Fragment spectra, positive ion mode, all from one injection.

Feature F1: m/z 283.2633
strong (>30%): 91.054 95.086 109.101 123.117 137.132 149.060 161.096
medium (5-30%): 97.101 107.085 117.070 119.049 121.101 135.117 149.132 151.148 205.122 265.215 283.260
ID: The ion is C18H35O2+. RT 16.5 min.
Peak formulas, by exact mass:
- 91.054 C7H7+
- 95.086 C7H11+
- 97.101 C7H13+
- 107.085 C8H11+
- 109.101 C8H13+
- 121.101 C9H13+
- 123.117 C9H15+
- 135.117 C10H15+
- 137.132 C10H17+
- 149.132 C11H17+
- 151.148 C11H19+
- 283.260 C18H35O2+ (precursor)

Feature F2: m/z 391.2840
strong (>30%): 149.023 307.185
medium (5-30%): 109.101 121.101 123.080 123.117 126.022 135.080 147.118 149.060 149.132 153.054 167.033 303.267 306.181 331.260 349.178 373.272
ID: Losses from the precursor: H2O to 373.272. Small ions: 149.132 C11H17+, 147.118 C11H15+, 123.117 C9H15+, 109.101 C8H13+. RT 16.6 min.

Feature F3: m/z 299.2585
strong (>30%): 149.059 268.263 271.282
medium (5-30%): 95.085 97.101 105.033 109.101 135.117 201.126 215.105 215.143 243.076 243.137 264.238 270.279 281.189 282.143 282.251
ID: Tentative composition C18H35O3+. A better scan would help confirm this. RT 17.0 min.

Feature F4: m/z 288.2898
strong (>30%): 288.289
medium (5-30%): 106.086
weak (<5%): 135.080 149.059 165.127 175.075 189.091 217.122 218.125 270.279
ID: The ion is C17H38NO2+. RT 16.2 min.
Structure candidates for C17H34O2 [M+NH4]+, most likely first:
- Methyl hexadecanoate, CCCCCCCCCCCCCCCC(=O)OC (0.30)
- FA 17:0, CCCCCCCCCCCCCCCCC(=O)O (0.08)
- something else (0.62)
Peak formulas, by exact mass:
- 106.086 C4H12NO2+
- 270.279 C17H36NO+ loss of H2O
- 288.289 C17H38NO2+ (precursor)

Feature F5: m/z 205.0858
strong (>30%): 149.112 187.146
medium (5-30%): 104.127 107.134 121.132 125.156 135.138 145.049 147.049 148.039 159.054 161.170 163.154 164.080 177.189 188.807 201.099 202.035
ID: Tentative composition C12H13O3+. A better scan would help confirm this. Much of the strong signal is not assigned to this ion. RT 16.3 min.

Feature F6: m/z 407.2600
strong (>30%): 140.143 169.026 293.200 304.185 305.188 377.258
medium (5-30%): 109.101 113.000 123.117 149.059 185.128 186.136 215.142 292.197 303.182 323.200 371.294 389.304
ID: Small ions: 140.143 C9H18N+, 123.117 C9H15+, 109.101 C8H13+. RT 17.0 min.

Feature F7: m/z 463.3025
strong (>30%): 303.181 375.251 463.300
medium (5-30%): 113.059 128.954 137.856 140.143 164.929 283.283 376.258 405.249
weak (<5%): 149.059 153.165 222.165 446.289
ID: Candidate ion formulas, none certain: C22H43N2O8+ (71% of fragment height). Small ions: 140.143 C9H18N+. RT 16.7 min.

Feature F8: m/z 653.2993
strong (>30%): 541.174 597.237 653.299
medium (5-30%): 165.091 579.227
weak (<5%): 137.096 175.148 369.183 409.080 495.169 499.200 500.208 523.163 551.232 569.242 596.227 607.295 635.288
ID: Candidate ion formulas, none certain: C29H49O16+ (97% of fragment height). Top candidate: [M+H]+ of C29H48O16. Under C29H49O16+: main product ions: 597.237 C25H41O16+, 579.227 C25H39O15+, 551.232 C24H39O14+, 541.174 C21H33O16+, 523.163 C21H31O15+, 165.091 C10H13O2+. Losses from the precursor: C4H8 to 597.237. RT 16.7 min.

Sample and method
Species: Homo sapiens
Mass spectrometer: LTQ Orbitrap Velos
Run details: method: lipidomics, positive mode, LTQ Orbitrap Velos, HSS T3 column; extract: MPLEx chloroform/methanol, organic phase; material: primary human airway epithelial cells; treatment: mock infection; time: 36 h
Title: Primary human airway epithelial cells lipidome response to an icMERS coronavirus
